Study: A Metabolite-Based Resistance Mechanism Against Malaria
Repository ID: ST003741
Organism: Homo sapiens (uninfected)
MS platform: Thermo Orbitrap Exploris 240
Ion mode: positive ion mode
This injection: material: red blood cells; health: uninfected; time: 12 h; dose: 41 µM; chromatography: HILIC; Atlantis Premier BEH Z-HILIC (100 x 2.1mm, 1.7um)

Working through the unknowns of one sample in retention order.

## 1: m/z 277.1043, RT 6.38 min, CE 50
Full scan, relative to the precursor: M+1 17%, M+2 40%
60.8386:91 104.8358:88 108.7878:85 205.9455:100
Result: Composition C10H22KO6+; not identified further. This ion alone may not settle the call. Much of the strong signal is not assigned to this ion.

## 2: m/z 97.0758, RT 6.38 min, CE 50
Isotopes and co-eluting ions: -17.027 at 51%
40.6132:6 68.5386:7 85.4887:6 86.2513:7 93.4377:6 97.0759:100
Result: Composition C5H9N2+; not identified further. This scan alone may not settle the call.

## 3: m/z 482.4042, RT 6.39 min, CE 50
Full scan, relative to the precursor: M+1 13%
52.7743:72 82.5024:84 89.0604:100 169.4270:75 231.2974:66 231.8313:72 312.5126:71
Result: Tentative composition C25H56NO7+. This scan alone may not settle the call. Much of the strong signal is not assigned to this ion.

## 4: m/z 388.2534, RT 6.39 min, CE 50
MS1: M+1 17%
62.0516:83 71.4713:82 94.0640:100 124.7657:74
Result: Tentative composition C16H38NO9+. This scan alone may not settle the call. Much of the strong signal is not assigned to this ion.

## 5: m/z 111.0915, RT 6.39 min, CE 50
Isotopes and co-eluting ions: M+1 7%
42.0338:1[C2H4N+] 70.0651:22[C4H8N+] 111.0916:100[C6H11N2+ precursor]
Result: Composition C6H11N2+; not identified further. This scan alone may not settle the call. Estimated probability 0.97.

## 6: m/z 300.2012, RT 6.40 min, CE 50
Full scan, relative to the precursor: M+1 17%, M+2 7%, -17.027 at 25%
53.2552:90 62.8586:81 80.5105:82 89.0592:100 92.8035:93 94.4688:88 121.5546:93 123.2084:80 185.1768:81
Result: Tentative composition C12H30NO7+. This scan alone may not settle the call. Much of the strong signal is not assigned to this ion.

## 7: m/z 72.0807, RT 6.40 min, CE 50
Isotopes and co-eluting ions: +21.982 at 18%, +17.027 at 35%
40.7241:12 42.1985:10 44.0495:15[C2H6N+] 50.9427:11 52.3544:10 55.0543:32[C4H7+] 72.0807:100[C4H10N+ precursor]
Result: Likely formula C4H9N ([M+H]+, ion C4H10N+). Estimated probability 0.87.
Candidates, with the chance of each: Pyrrolidine, C1CCNC1 as [M+H]+, p=0.22 | 1-aminobutan-2-ol, CCC(O)CN as [M+H-H2O]+, p=0.03 | something else, p=0.75

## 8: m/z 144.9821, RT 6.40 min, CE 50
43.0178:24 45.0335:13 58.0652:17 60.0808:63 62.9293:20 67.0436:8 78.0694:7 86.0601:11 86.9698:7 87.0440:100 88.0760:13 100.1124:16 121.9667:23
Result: Likely inorganic or metal-containing ion. This scan alone may not settle the call. Estimated probability 0.78. The spectrum may be mixed.

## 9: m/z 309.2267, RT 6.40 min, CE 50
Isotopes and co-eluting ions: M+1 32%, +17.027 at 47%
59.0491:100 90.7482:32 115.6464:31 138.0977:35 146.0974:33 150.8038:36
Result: Likely formula C15H32O6 ([M+H]+, ion C15H33O6+). Much of the strong signal is not assigned to this ion.

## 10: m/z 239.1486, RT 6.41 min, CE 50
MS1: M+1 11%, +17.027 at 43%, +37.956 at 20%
62.3633:18 89.0597:100[C4H9O2+] 129.0151:16 133.0851:19[C6H13O3+]
Result: Likely formula C10H22O6 ([M+H]+, ion C10H23O6+). Estimated probability 0.73.
Candidates for C10H22O6 [M+H]+, with the chance of each: pentaethylene glycol, OCCOCCOCCOCCOCCO, p=0.46 | something else, p=0.54

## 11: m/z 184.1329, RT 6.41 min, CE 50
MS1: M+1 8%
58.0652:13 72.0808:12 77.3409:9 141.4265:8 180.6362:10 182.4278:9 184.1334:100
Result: Likely formula C10H17NO2 ([M+H]+, ion C10H18NO2+).

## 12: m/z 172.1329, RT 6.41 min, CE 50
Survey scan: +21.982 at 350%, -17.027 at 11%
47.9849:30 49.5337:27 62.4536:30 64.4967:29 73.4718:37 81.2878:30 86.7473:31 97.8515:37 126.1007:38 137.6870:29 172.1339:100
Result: Composition C9H18NO2+; not identified further. This scan alone may not settle the call. Much of the strong signal is not assigned to this ion.

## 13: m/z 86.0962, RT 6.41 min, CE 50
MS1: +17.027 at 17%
44.0495:63[C2H6N+] 56.3517:19 62.4987:16 86.0962:100[C5H12N+ precursor]
Result: Likely formula C5H11N ([M+H]+, ion C5H12N+). This scan alone may not settle the call. Estimated probability 0.78.
Candidates for C5H11N [M+H]+, with the chance of each: Piperidine, C1CCNCC1, p=0.33 | Cyclopentylamine, NC1CCCC1, p=0.03 | 3-methylbut-3-en-2-amine, C=C(C)C(C)N, p=0.03 | something else, p=0.61

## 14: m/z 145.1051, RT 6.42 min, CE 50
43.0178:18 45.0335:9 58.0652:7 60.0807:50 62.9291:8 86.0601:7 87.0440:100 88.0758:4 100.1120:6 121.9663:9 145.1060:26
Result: Tentative composition C7H14NO2+. What was isolated is the M+1 isotope of that ion. Estimated probability 0.83. The spectrum may be mixed.

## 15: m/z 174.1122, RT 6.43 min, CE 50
41.1753:27 69.9305:32 102.0914:100[C5H12NO+] 174.1123:68[C8H16NO3+ precursor]
Result: Composition C8H16NO3+; not identified further. This scan alone may not settle the call. Estimated probability 0.97.

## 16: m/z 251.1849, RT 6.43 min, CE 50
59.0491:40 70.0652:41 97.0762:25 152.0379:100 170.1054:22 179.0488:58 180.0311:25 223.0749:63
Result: Fragments with one fitting formula: 97.0762 C5H9N2+, 70.0652 C4H8N+, 59.0491 C3H7O+. The spectrum may be mixed.

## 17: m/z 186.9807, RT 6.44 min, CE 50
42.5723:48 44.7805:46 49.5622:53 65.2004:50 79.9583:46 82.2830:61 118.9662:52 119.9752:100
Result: Likely inorganic or metal-containing ion. This scan alone may not settle the call. Estimated probability 0.78.

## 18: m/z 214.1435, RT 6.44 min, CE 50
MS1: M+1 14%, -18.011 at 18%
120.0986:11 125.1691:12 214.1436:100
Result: Tentative composition C11H20NO3+. This scan alone may not settle the call.

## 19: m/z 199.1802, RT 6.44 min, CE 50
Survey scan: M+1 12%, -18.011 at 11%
58.7972:26 68.8119:30 74.0966:100[C4H12N+] 79.1959:26 100.0759:31[C5H10NO+] 142.2528:36 199.1793:34[C11H23N2O+ precursor]
Result: Likely formula C11H22N2O ([M+H]+, ion C11H23N2O+). Class: Organic carbonic acids and derivatives. Estimated probability 0.89.
Candidates for C11H22N2O [M+H]+, with the chance of each: 3-cyclohexyl-1,1-diethylurea, CCN(CC)C(=O)NC1CCCCC1, p=0.22 | something else, p=0.78

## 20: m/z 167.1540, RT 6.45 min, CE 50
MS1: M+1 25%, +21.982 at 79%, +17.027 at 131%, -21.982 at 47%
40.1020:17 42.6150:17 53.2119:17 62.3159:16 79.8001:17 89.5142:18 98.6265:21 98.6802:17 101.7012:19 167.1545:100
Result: Tentative composition C10H19N2+. This scan alone may not settle the call. Much of the strong signal is not assigned to this ion.

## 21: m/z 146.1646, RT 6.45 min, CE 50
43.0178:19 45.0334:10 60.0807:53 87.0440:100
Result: Composition C7H20N3+; not identified further. The spectrum may be mixed.

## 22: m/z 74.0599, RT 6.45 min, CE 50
46.0651:100[C2H8N+] 56.0493:7[C3H6N+] 57.0698:4 74.0600:8[C3H8NO+ precursor]
Result: Likely formula C3H7NO ([M+H]+, ion C3H8NO+). Estimated probability 0.98. The spectrum may be mixed.
Candidates for C3H7NO [M+H]+, with the chance of each: Dimethylformamide, CN(C)C=O, p=0.49 | N-Methylacetamide, CNC(C)=O, p=0.11 | something else, p=0.40

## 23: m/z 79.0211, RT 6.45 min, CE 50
61.0107:10[C2H5S+] 63.9977:20 79.0211:100[C2H7OS+ precursor]
Result: [M+H]+ of C2H6OS: Dimethyl sulfoxide, C[S+](C)[O-]. Estimated probability 0.90.
Candidates for C2H6OS [M+H]+, with the chance of each: Dimethyl sulfoxide, C[S+](C)[O-], p=0.90 | something else, p=0.10

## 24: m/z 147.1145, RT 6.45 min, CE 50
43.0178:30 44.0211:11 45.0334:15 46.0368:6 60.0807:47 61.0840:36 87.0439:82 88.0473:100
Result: Fragments with one fitting formula: 87.0439 C4H7O2+, 60.0807 C3H10N+, 45.0334 C2H5O+, 43.0178 C2H3O+. The spectrum may be mixed.

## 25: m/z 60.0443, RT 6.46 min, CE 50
42.0337:2[C2H4N+] 43.0178:39[C2H3O+] 60.0443:100[C2H6NO+ precursor]
Result: Composition C2H6NO+; not identified further. Class: Carboximidic acids and derivatives. Estimated probability 1.00.
